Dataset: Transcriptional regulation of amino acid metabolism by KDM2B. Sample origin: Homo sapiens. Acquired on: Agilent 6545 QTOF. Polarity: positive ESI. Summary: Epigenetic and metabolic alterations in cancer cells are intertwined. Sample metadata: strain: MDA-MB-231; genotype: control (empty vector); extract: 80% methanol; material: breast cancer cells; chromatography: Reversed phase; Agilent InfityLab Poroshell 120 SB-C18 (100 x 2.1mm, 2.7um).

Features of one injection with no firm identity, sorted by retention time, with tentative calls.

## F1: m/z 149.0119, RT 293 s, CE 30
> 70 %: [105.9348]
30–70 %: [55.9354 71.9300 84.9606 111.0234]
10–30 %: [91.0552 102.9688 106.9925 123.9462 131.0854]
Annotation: Reads as inorganic or metal-containing ion. (p = 0.80)

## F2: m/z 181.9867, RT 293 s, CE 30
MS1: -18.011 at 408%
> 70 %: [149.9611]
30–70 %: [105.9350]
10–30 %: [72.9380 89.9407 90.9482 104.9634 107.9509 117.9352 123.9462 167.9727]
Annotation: Reads as inorganic or metal-containing ion. (p = 0.80)

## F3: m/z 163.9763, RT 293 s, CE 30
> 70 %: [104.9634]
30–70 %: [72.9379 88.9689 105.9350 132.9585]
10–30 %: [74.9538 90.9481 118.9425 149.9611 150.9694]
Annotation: Reads as inorganic or metal-containing ion. (p = 0.80)

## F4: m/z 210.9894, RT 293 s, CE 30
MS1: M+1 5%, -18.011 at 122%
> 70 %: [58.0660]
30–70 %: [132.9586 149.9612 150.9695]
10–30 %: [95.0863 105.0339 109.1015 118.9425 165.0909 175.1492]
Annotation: Precursor loses C2H4O2 to 150.9695.

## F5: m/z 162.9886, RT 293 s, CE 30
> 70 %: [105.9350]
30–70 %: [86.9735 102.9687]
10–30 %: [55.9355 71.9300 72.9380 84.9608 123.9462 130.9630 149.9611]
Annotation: Reads as inorganic or metal-containing ion. (p = 0.80)

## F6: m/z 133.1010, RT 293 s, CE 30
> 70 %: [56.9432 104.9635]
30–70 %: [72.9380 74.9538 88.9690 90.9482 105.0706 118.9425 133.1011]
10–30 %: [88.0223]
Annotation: Reads as inorganic or metal-containing ion. (p = 0.80)

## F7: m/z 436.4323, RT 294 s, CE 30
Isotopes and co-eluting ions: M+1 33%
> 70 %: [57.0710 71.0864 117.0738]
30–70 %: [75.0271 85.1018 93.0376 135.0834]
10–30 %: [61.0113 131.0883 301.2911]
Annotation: Fragments with one fitting formula: 85.1018 C6H13+.

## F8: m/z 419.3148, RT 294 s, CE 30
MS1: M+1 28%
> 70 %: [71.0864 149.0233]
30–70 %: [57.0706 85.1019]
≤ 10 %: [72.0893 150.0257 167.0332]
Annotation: Fragments with one fitting formula: 85.1019 C6H13+, 57.0706 C4H9+.

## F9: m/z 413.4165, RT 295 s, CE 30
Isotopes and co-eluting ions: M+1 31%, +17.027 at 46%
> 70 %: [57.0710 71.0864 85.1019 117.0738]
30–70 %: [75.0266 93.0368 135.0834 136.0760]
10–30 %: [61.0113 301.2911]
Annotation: Fragments with one fitting formula: 136.0760 C8H10NO+, 85.1019 C6H13+. Possible markers: 136.0760 (tyrosine immonium).

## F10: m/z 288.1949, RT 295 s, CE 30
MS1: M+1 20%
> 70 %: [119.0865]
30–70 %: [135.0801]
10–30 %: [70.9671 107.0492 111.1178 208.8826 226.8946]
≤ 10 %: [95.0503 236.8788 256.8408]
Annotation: Best ion formula, uncertain: C18H26NO2+. The call may need more than this one scan. (p = 0.80).
Peak assignments: m/z 95.0503 C6H7O+; m/z 107.0492 C7H7O+; m/z 111.1178 C8H15+; m/z 119.0865 C9H11+; m/z 135.0801 C9H11O+

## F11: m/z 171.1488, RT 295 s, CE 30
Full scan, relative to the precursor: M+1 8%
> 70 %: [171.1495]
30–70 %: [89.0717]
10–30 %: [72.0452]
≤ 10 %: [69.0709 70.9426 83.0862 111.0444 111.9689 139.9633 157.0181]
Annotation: Tentatively 3-Cyclohexyl-1,1-dimethylurea, CN(C)C(=O)NC1CCCCC1 (C9H18N2O, [M+H]+). (p = 0.63).
Ranked candidates for C9H18N2O [M+H]+: 3-Cyclohexyl-1,1-dimethylurea, CN(C)C(=O)NC1CCCCC1: 63%; something else: 37%
Peak assignments: m/z 69.0709 C5H9+; m/z 72.0452 C3H6NO+ loss of C6H13N; m/z 83.0862 C6H11+ loss of C3H8N2O; m/z 89.0717 C3H9N2O+ loss of C6H10; m/z 171.1495 C9H19N2O+ precursor

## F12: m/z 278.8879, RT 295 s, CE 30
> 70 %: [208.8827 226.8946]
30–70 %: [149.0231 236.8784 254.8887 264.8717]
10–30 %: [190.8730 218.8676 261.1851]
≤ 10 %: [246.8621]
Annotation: Reads as inorganic or metal-containing ion. (p = 0.80)

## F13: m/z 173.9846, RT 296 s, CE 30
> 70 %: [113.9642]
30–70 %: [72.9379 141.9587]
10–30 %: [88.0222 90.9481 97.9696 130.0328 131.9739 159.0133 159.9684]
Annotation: Reads as inorganic or metal-containing ion. (p = 0.80)

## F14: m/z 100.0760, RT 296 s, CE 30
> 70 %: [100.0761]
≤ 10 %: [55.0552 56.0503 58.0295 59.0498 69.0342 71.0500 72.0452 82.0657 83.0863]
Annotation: Best ion formula, uncertain: C5H10NO+. (p = 0.85).
Peak assignments: m/z 55.0552 C4H7+ loss of CH3NO; m/z 56.0503 C3H6N+ loss of C2H4O; m/z 58.0295 C2H4NO+ loss of C3H6; m/z 59.0498 C3H7O+ loss of C2H3N; m/z 69.0342 C4H5O+ loss of CH5N; m/z 71.0500 C4H7O+ loss of CH3N; m/z 72.0452 C3H6NO+ loss of C2H4; m/z 82.0657 C5H8N+ loss of H2O; m/z 100.0761 C5H10NO+ precursor

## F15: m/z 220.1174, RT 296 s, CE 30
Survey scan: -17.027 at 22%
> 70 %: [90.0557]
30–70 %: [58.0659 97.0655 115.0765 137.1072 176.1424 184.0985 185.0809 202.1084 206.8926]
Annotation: Tentatively pantothenic acid, CC(C)(CO)C(O)C(=O)NCCC(=O)O (C9H17NO5, [M+H]+). (p = 0.58).
Ranked candidates for C9H17NO5 [M+H]+: pantothenic acid, CC(C)(CO)C(O)C(=O)NCCC(=O)O: 58%; Hyacinthacine c4, CC1C(O)C(O)C2C(O)C(O)C(CO)N12: 4%; something else: 38%
Peak assignments: m/z 58.0659 C3H8N+; m/z 90.0557 C3H8NO2+; m/z 97.0655 C6H9O+; m/z 115.0765 C6H11O2+; m/z 184.0985 C9H14NO3+ loss of 2 H2O; m/z 185.0809 C9H13O4+ loss of H2O + NH3; m/z 202.1084 C9H16NO4+ loss of H2O

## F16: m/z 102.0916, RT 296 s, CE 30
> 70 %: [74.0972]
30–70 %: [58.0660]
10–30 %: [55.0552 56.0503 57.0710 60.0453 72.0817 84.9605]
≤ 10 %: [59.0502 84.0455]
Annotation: Best ion formula, uncertain: C5H12NO+. (p = 0.84).
Peak assignments: m/z 55.0552 C4H7+ loss of CH5NO; m/z 56.0503 C3H6N+ loss of C2H6O; m/z 57.0710 C4H9+ loss of CH3NO; m/z 58.0660 C3H8N+ loss of C2H4O; m/z 59.0502 C3H7O+ loss of C2H5N; m/z 60.0453 C2H6NO+ loss of C3H6; m/z 72.0817 C4H10N+ loss of CH2O; m/z 74.0972 C4H12N+ loss of CO

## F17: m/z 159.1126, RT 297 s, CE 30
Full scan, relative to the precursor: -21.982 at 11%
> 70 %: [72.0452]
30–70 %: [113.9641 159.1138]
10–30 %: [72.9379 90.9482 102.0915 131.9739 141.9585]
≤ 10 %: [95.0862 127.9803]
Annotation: Likely formula C7H14N2O2 ([M+H]+, ion C7H15N2O2+).

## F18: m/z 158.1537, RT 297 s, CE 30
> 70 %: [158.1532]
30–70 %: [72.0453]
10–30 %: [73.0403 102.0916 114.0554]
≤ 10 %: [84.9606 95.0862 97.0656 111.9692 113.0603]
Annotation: Likely formula C9H19NO ([M+H]+, ion C9H20NO+). (p = 0.85).
Peak assignments: m/z 72.0453 C3H6NO+ loss of C6H14; m/z 95.0862 C7H11+ loss of C2H9NO; m/z 102.0916 C5H12NO+ loss of C4H8; m/z 158.1532 C9H20NO+ precursor

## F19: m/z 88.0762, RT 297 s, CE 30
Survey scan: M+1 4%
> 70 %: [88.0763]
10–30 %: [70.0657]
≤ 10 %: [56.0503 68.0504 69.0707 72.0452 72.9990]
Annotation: Ion formula C4H10NO+; adduct and structure open. (p = 0.92).
Ranked candidates: Diethanolamine, OCCNCCO as [M+H-H2O]+: 28%; 1,2-dimethylaziridin-2-ol, CN1CC1(C)O as [M+H]+: 5%; 2-(1-Aziridinyl)ethanol, OCCN1CC1 as [M+H]+: 4%; something else: 63%
Peak assignments: m/z 56.0503 C3H6N+ loss of CH4O; m/z 70.0657 C4H8N+ loss of H2O; m/z 88.0763 C4H10NO+ precursor

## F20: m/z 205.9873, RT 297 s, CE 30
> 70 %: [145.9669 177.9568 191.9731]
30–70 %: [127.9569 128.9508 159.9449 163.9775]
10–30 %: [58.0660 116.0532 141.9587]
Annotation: Reads as inorganic or metal-containing ion. (p = 0.80)

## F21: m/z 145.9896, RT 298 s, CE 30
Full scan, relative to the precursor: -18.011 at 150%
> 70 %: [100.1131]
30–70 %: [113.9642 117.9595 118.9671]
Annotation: Reads as inorganic or metal-containing ion. (p = 0.80)

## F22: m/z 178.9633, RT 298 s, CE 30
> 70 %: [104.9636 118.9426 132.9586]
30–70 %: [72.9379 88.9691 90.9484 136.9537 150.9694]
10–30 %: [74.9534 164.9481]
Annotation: Reads as inorganic or metal-containing ion. (p = 0.80)

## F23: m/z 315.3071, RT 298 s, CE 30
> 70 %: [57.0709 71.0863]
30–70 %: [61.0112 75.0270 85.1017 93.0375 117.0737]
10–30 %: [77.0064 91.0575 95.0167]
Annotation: Fragments with one fitting formula: 85.1017 C6H13+, 71.0863 C5H11+.

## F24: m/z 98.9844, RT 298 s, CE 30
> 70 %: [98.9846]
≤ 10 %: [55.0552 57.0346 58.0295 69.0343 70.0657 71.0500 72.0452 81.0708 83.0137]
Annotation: No annotation.

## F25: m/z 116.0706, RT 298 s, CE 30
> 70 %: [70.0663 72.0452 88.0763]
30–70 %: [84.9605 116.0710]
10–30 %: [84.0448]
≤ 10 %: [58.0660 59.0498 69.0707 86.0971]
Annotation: Likely formula C5H9NO2 ([M+H]+, ion C5H10NO2+). (p = 0.88).
Peak assignments: m/z 58.0660 C3H8N+ loss of C2H2O2; m/z 59.0498 C3H7O+ loss of C2H3NO; m/z 70.0663 C4H8N+ loss of CH2O2; m/z 72.0452 C3H6NO+ loss of C2H4O; m/z 84.0448 C4H6NO+ loss of CH4O; m/z 88.0763 C4H10NO+ loss of CO; m/z 116.0710 C5H10NO2+ precursor

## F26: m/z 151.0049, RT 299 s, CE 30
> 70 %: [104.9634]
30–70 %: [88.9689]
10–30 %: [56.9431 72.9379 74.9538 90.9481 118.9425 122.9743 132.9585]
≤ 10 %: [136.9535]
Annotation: Reads as inorganic or metal-containing ion. (p = 0.80)

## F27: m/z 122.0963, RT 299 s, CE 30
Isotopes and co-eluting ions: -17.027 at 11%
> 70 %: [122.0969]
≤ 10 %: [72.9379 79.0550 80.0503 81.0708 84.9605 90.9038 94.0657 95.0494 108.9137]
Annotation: Ion formula C8H12N+; adduct and structure open.

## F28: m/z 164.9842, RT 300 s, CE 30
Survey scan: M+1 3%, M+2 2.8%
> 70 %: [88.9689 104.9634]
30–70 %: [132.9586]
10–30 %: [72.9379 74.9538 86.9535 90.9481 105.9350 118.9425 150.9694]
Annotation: Reads as inorganic or metal-containing ion. (p = 0.80)

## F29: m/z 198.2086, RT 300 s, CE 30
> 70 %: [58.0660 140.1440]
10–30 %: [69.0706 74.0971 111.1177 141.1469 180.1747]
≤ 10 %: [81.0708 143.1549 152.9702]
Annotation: Fragments with one fitting formula: 143.1549 C8H19N2+, 140.1440 C9H18N+.

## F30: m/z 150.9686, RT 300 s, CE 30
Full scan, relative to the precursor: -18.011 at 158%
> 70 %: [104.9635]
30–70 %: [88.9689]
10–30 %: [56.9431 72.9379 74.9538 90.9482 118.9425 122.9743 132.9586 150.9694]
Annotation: Reads as inorganic or metal-containing ion. (p = 0.80)

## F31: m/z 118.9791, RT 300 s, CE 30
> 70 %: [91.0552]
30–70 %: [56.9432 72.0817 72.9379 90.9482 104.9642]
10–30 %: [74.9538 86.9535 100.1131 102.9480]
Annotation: Precursor loses C2H4 to 90.9482, CH4O to 86.9535, C2H6O to 72.9379.

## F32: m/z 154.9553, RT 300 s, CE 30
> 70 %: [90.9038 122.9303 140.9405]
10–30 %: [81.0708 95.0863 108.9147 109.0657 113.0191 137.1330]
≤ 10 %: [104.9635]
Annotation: Precursor loses CH4O to 122.9303, C2H6O to 108.9147.

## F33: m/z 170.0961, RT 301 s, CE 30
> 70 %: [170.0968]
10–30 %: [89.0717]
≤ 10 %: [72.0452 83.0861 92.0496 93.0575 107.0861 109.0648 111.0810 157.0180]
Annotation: Ion formula C12H12N+; adduct and structure open.

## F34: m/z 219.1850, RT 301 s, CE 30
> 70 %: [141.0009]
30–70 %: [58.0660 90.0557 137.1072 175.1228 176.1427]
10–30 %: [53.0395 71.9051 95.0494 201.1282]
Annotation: No confident match or formula.
